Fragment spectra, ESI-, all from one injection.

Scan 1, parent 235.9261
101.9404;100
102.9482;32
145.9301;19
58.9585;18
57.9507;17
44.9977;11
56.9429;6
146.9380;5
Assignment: Likely inorganic or metal-containing ion. Confidence 0.80. RT = 8.4 min Collision energy 35.

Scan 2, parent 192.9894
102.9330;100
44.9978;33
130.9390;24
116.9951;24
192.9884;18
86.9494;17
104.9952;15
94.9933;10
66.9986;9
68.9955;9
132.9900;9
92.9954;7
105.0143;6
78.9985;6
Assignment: Best ion formula, uncertain: C5F7-. Another ion of the same compound would help confirm this. Some main peaks are unassigned, so the spectrum may be mixed. RT = 8.4 min Collision energy 35.

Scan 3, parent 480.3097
255.2318;100 <C16H31O2->
224.0684;10 <C7H15NO5P->
78.9586;7 <O3P->
480.3082;7 <C23H47NO7P- (precursor)>
256.2351;5
Assignment: Ion C23H47NO7P-, likely [M-H]- of C23H48NO7P; structure open. Likely class: Glycerophospholipids. Confidence 0.99. RT = 8.4 min Collision energy 35.
Possible structures for C23H48NO7P [M-H]- (probability): CCCCCCCCCCCCCCCC(=O)OCC(O)COP(=O)(O)OCCN(C)C, p=30%; not listed, p=70%

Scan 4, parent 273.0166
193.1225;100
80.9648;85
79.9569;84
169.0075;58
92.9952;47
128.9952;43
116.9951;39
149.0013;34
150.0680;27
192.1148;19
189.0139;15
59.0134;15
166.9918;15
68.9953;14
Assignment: Formula: undetermined. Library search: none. The spectrum may be mixed. RT = 8.4 min Collision energy 35.

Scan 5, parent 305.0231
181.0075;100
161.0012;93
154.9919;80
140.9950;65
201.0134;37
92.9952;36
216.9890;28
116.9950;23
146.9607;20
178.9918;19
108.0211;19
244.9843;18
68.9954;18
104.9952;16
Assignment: Likely salt cluster ion: C8H12O8Na3-. This scan alone may not settle the call. Confidence 0.94. RT = 8.5 min Collision energy 35.

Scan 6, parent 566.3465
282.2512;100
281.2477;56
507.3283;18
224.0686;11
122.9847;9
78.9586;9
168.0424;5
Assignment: Ion formula C27H53NO9P-; adduct and structure open. Some main peaks are unassigned, so the spectrum may be mixed. RT = 8.4 min Collision energy 35.

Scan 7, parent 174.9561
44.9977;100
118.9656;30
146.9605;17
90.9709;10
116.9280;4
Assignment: Likely inorganic or metal-containing ion. Confidence 0.80. RT = 8.4 min Collision energy 35.

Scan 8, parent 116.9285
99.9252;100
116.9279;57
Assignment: Likely inorganic or metal-containing ion. This scan alone may not settle the call. Confidence 0.78. RT = 8.4 min Collision energy 35.

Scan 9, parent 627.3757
75.0082;100 <C2H3O3->
113.0238;75 <C5H5O3->
85.0289;70 <C4H5O2->
71.0134;27 <C3H3O2->
87.0083;12 <C3H3O3->
99.0082;10 <C4H3O3->
114.0274;9
86.0325;8
116.9279;7
555.7613;7
72.9927;7 <C2HO3->
232.9387;6
431.6796;6
73.1056;6
Assignment: Ion C33H55O11-, likely [M-H]- of C33H56O11; structure open. Confidence 0.88. RT = 8.4 min Collision energy 35.

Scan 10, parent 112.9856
68.9953;100 <CF3- loss of CO2>
44.9977;58
Assignment: Likely Trifluoroacetic acid, O=C(O)C(F)(F)F (C2HF3O2, [M-H]-). Confidence 0.81. RT = 8.4 min Collision energy 35.
Possible structures for C2HF3O2 [M-H]- (probability): Trifluoroacetic acid, O=C(O)C(F)(F)F, p=81%; not listed, p=19%

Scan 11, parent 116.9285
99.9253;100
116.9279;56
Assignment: Likely inorganic or metal-containing ion. This scan alone may not settle the call. Confidence 0.78. RT = 8.4 min Collision energy 35.

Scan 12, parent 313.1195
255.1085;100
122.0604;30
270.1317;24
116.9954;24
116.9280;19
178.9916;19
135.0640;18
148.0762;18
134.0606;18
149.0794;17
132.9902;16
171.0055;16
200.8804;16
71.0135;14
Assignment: Best ion formula, uncertain: C17H17N2O4-. This scan alone may not settle the call. Some main peaks are unassigned, so the spectrum may be mixed. RT = 8.4 min Collision energy 35.

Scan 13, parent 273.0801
194.1258;100
79.9569;98
80.9647;93 <HO3S->
193.1185;26
151.0712;24
78.9184;10
150.0679;10 <C9H10O2-•>
92.9952;7
81.9642;5
Assignment: Ion C12H17O5S-, likely [M-H]- of C12H18O5S; structure open. This scan alone may not settle the call. Confidence 0.93. RT = 8.5 min Collision energy 35.
Possible structures for C12H18O5S [M-H]- (probability): [4-hydroxy-3,5-di(propan-2-yl)phenyl] hydrogen sulfate, CC(C)c1cc(OS(=O)(=O)O)cc(C(C)C)c1O, p=8%; CC(C)c1cc(OS(=O)(=O)O)c(C(C)C)cc1O (in silico), p=5%; not listed, p=87%

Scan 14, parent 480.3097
255.2319;100 <C16H31O2->
224.0685;9 <C7H15NO5P->
78.9586;7 <O3P->
480.3080;6 <C23H47NO7P- (precursor)>
256.2353;4
Assignment: Ion C23H47NO7P-, likely [M-H]- of C23H48NO7P; structure open. Confidence 0.99. RT = 8.4 min Collision energy 35.
Possible structures for C23H48NO7P [M-H]- (probability): CCCCCCCCCCCCCCCC(=O)OCC(O)COP(=O)(O)OCCN(C)C, p=30%; not listed, p=70%

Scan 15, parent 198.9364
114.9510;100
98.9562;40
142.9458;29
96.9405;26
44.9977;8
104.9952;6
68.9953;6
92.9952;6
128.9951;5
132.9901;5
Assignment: Likely inorganic or metal-containing ion. Confidence 0.80. RT = 8.4 min Collision energy 35.

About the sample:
Source: Homo sapiens
Instrument: Thermo Orbitrap Fusion Lumos Tribrid
Sample: material: bone marrow serum; clinical group: leukemia, short-term responder to CD19 CAR T therapy; time: day 28 after CAR T infusion; treatment: CD19 CAR T cell therapy; method: reversed-phase negative; sample source: Bone marrow serum
Data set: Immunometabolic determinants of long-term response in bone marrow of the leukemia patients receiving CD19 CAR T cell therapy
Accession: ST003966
